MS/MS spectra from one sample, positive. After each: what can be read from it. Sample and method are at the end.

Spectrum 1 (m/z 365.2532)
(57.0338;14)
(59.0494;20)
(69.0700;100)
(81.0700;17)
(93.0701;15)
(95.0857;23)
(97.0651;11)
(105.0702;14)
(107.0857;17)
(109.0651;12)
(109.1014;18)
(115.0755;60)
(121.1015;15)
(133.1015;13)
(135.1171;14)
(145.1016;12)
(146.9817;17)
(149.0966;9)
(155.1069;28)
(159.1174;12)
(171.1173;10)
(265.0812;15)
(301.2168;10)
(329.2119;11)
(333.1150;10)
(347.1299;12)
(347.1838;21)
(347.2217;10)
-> By mass alone: 159.1174 C12H15+, 155.1069 C9H15O2+, 149.0966 C10H13O+, 145.1016 C11H13+, 135.1171 C10H15+, 133.1015 C10H13+, 121.1015 C9H13+, 115.0755 C6H11O2+, 109.1014 C8H13+, 109.0651 C7H9O+, 107.0857 C8H11+, 105.0702 C8H9+, 97.0651 C6H9O+, 95.0857 C7H11+, 93.0701 C7H9+, 81.0700 C6H9+, 69.0700 C5H9+, 59.0494 C3H7O+, 57.0338 C3H5O+. Tentative formulas, best first: C18H37O7+ (86% of fragment height). RT 1029 s.

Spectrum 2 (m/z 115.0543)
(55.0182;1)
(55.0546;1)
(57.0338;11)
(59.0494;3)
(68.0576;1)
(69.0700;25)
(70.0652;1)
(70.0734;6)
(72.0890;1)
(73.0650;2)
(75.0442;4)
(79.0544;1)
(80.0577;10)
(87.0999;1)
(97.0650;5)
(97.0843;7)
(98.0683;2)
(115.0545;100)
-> Ion formula probably C9H7+. May be an in-source fragment. RT 936 s.

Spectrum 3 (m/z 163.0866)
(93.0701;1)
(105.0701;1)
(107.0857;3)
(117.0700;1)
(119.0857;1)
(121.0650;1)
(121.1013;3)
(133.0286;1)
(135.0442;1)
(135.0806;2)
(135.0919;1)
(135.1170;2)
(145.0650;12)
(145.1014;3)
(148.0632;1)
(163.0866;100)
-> C9H11N2O+; most likely C9H10N2O as [M+H]+. No structure assigned. RT 900 s.

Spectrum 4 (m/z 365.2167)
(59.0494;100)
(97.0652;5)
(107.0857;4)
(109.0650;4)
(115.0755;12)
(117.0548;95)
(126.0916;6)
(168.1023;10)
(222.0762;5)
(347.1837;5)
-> Ion formula probably C17H33O8+. Another ion of the same compound would help confirm this. (p = 0.65). RT 898 s.
Fragment ions: 117.0548 C5H9O3+ | 115.0755 C6H11O2+ | 109.0650 C7H9O+ | 107.0857 C8H11+ | 97.0652 C6H9O+ | 59.0494 C3H7O+

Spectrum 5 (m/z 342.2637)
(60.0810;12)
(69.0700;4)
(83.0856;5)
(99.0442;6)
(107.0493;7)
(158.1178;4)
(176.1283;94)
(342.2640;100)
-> Ion formula probably C19H36NO4+. (p = 0.79). RT 1093 s.
Fragment ions: 342.2640 C19H36NO4+ (precursor) | 176.1283 C8H18NO3+ | 158.1178 C8H16NO2+ | 107.0493 C7H7O+ | 99.0442 C5H7O2+ | 83.0856 C6H11+ | 69.0700 C5H9+ | 60.0810 C3H10N+
Structure candidates for C19H36NO4 [M]+, most likely first: 12% CCCCCCCCC=CC(=O)OC(CC[N+](C)(C)C)CC(=O)O (in silico) | 88% other

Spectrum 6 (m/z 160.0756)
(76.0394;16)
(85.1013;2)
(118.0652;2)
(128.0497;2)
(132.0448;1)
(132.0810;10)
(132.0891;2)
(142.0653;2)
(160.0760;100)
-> C10H10NO+; most likely C10H9NO as [M+H]+. No structure assigned. RT 869 s.

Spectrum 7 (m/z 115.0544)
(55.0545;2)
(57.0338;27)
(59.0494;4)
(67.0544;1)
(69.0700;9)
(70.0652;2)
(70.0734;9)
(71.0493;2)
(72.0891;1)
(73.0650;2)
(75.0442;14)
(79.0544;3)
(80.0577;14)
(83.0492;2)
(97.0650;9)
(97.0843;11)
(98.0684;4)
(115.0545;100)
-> Ion formula probably C9H7+. May be an in-source fragment. RT 876 s.

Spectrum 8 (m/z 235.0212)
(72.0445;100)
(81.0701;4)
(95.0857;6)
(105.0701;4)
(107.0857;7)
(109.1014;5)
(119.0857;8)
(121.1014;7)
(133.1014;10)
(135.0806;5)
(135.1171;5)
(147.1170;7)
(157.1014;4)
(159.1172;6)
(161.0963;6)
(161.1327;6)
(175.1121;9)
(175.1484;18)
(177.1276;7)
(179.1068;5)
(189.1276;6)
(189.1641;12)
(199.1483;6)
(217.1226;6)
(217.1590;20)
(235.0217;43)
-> Tentatively Diuron, CN(C)C(=O)Nc1ccc(Cl)c(Cl)c1 or a related isomer (C9H10Cl2N2O, [M+H]+). What was isolated is the M+2 isotope of that ion. (p = 0.60). RT 1010 s.

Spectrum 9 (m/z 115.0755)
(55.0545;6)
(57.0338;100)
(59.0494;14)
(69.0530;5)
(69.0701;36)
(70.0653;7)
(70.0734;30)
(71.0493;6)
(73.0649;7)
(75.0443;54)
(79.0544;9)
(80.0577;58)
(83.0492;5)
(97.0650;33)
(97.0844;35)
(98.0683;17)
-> C6H11O2+; most likely C6H10O2 as [M+H]+. No structure assigned. (p = 0.74). RT 875 s.
Fragment ions: 97.0650 C6H9O+ | 83.0492 C5H7O+ | 79.0544 C6H7+ | 75.0443 C3H7O2+ | 73.0649 C4H9O+ | 71.0493 C4H7O+ | 69.0701 C5H9+ | 59.0494 C3H7O+ | 57.0338 C3H5O+ | 55.0545 C4H7+

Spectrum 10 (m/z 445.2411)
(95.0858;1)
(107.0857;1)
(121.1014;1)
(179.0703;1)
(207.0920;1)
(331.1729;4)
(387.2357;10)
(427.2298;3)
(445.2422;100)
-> Losses from the precursor: H2O to 427.2298. Tentative formulas, best first: C20H38NaO9+ (92% of fragment height); C26H37O4S+ (92% of fragment height). Top candidate: [M+Na]+ of C20H38O9. If C20H38NaO9+: peaks explained: 427.2298 C20H36NaO8+, 387.2357 C18H36NaO7+, 331.1729 C14H28NaO7+, 179.0703 C10H11O3+, 121.1014 C9H13+, 107.0857 C8H11+, 95.0858 C7H11+. RT 1040 s.

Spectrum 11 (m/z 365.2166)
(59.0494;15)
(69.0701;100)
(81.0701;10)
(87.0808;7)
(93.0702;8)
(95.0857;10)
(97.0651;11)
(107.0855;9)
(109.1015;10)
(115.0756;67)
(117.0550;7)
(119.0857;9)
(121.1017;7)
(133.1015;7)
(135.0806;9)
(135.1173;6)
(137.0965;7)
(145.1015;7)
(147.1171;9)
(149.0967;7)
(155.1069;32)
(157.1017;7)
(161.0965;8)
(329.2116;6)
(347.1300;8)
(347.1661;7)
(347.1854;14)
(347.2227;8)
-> Ion formula probably C17H33O8+. Another ion of the same compound would help confirm this. (p = 0.68). RT 998 s.
Fragment ions: 161.0965 C11H13O+ | 157.1017 C12H13+ | 155.1069 C9H15O2+ | 149.0967 C10H13O+ | 147.1171 C11H15+ | 145.1015 C11H13+ | 137.0965 C9H13O+ | 135.1173 C10H15+ | 135.0806 C9H11O+ | 133.1015 C10H13+ | 121.1017 C9H13+ | 119.0857 C9H11+ | 117.0550 C5H9O3+ | 115.0756 C6H11O2+ | 109.1015 C8H13+ | 107.0855 C8H11+ | 97.0651 C6H9O+ | 95.0857 C7H11+ | 93.0702 C7H9+ | 87.0808 C5H11O+ | 81.0701 C6H9+ | 69.0701 C5H9+ | 59.0494 C3H7O+

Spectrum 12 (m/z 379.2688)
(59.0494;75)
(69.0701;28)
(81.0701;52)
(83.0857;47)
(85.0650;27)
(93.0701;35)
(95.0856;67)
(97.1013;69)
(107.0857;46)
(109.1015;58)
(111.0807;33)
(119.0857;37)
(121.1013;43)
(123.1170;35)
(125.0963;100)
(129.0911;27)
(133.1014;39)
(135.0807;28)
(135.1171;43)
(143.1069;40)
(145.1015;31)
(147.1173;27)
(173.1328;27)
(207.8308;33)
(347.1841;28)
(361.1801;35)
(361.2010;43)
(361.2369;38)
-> By mass alone: 173.1328 C13H17+, 147.1173 C11H15+, 145.1015 C11H13+, 143.1069 C8H15O2+, 135.1171 C10H15+, 135.0807 C9H11O+, 133.1014 C10H13+, 129.0911 C7H13O2+, 125.0963 C8H13O+, 123.1170 C9H15+, 121.1013 C9H13+, 119.0857 C9H11+, 111.0807 C7H11O+, 109.1015 C8H13+, 107.0857 C8H11+, 97.1013 C7H13+, 95.0856 C7H11+, 93.0701 C7H9+, 85.0650 C5H9O+, 83.0857 C6H11+, 81.0701 C6H9+, 69.0701 C5H9+, 59.0494 C3H7O+. Tentative formulas, best first: C19H39O7+ (82% of fragment height). RT 1063 s.

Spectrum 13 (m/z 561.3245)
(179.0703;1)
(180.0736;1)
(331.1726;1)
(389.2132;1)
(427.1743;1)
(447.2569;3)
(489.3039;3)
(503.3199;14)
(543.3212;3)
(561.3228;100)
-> Unassigned. RT 1090 s.

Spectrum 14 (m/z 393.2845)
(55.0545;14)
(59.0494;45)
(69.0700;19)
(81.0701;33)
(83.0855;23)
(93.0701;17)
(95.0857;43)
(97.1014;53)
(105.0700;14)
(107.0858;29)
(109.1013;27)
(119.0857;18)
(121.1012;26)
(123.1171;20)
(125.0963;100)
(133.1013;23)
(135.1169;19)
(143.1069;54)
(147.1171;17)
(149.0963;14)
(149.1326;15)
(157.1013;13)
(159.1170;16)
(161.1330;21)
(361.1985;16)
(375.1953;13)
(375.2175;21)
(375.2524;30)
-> Tentative formulas, best first: C20H41O7+ (91% of fragment height). Top candidate: [M+H]+ of C20H40O7. If C20H41O7+: assigned ions: 161.1330 C12H17+, 159.1170 C12H15+, 157.1013 C12H13+, 149.1326 C11H17+, 149.0963 C10H13O+, 147.1171 C11H15+, 143.1069 C8H15O2+, 135.1169 C10H15+, 133.1013 C10H13+, 125.0963 C8H13O+, 123.1171 C9H15+, 121.1012 C9H13+, 119.0857 C9H11+, 109.1013 C8H13+, 107.0858 C8H11+, 105.0700 C8H9+, 97.1014 C7H13+, 95.0857 C7H11+, 93.0701 C7H9+, 83.0855 C6H11+, 81.0701 C6H9+, 69.0700 C5H9+, 59.0494 C3H7O+, 55.0545 C4H7+. RT 1089 s.

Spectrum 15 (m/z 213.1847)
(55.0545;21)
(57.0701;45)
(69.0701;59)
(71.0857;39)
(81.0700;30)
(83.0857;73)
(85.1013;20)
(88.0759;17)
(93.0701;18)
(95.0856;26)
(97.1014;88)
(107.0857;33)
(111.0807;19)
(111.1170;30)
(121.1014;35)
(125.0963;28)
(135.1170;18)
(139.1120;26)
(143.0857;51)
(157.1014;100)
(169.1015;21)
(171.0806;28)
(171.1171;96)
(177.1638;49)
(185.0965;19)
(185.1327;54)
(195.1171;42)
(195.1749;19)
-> The ion is C13H25O2+. (p = 1.00). RT 1103 s.
Fragment ions: 195.1749 C13H23O+ | 177.1638 C13H21+ | 139.1120 C9H15O+ | 135.1170 C10H15+ | 125.0963 C8H13O+ | 111.1170 C8H15+ | 111.0807 C7H11O+ | 107.0857 C8H11+ | 97.1014 C7H13+ | 95.0856 C7H11+ | 93.0701 C7H9+ | 85.1013 C6H13+ | 83.0857 C6H11+ | 81.0700 C6H9+ | 71.0857 C5H11+ | 69.0701 C5H9+ | 57.0701 C4H9+ | 55.0545 C4H7+

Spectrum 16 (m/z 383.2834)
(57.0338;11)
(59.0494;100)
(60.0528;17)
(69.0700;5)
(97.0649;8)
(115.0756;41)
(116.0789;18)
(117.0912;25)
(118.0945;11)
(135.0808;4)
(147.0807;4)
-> C18H40NO7+; most likely C18H36O7 as [M+NH4]+. No structure assigned. Class: Organooxygen compounds. What was isolated is the M+1 isotope of that ion. (p = 0.87). RT 936 s.

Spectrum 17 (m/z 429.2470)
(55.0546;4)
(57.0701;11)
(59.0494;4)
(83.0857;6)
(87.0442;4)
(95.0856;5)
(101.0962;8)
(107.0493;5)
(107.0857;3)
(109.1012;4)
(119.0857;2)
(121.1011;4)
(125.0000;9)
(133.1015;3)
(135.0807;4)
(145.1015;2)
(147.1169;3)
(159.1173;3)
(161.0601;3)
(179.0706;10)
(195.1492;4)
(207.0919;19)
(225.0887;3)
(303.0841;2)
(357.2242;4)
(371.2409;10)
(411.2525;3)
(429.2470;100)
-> By mass alone: 159.1173 C12H15+, 147.1169 C11H15+, 145.1015 C11H13+, 135.0807 C9H11O+, 133.1015 C10H13+, 121.1011 C9H13+, 119.0857 C9H11+, 109.1012 C8H13+, 107.0857 C8H11+, 107.0493 C7H7O+, 101.0962 C6H13O+, 95.0856 C7H11+, 87.0442 C4H7O2+, 83.0857 C6H11+, 59.0494 C3H7O+, 57.0701 C4H9+, 55.0546 C4H7+. RT 1061 s.

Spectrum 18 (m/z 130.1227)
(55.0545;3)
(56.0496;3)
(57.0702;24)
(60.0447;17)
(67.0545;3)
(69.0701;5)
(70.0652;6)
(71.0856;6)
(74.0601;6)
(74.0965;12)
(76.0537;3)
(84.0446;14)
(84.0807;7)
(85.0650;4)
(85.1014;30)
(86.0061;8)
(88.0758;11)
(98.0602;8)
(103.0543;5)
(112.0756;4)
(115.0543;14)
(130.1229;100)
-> Tentatively Heptanamide, CCCCCCC(N)=O (C7H15NO, [M+H]+). (p = 0.63). RT 881 s.
Fragment ions: 130.1229 C7H16NO+ (precursor) | 88.0758 C4H10NO+ | 85.1014 C6H13+ | 85.0650 C5H9O+ | 84.0807 C5H10N+ | 74.0965 C4H12N+ | 74.0601 C3H8NO+ | 71.0856 C5H11+ | 70.0652 C4H8N+ | 69.0701 C5H9+ | 67.0545 C5H7+ | 60.0447 C2H6NO+ | 57.0702 C4H9+ | 56.0496 C3H6N+ | 55.0545 C4H7+
Structure candidates for C7H15NO [M+H]+, most likely first: 63% Heptanamide, CCCCCCC(N)=O | 3% 5-methylhexanamide, CC(C)CCCC(N)=O | 3% 3,4-dimethylpentanamide, CC(C)C(C)CC(N)=O | 31% other

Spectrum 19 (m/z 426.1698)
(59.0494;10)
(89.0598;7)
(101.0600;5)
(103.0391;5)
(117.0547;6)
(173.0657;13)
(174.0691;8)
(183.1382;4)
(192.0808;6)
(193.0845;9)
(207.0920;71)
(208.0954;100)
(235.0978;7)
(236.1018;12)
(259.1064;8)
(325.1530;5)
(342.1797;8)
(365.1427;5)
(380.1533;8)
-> By mass alone: 117.0547 C5H9O3+, 103.0391 C4H7O3+, 101.0600 C5H9O2+, 89.0598 C4H9O2+, 59.0494 C3H7O+. Tentative formulas, best first: C19H28N3O6S+ (94% of fragment height). RT 989 s.

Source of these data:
Mass spectrometer: Q Exactive HF
Preparation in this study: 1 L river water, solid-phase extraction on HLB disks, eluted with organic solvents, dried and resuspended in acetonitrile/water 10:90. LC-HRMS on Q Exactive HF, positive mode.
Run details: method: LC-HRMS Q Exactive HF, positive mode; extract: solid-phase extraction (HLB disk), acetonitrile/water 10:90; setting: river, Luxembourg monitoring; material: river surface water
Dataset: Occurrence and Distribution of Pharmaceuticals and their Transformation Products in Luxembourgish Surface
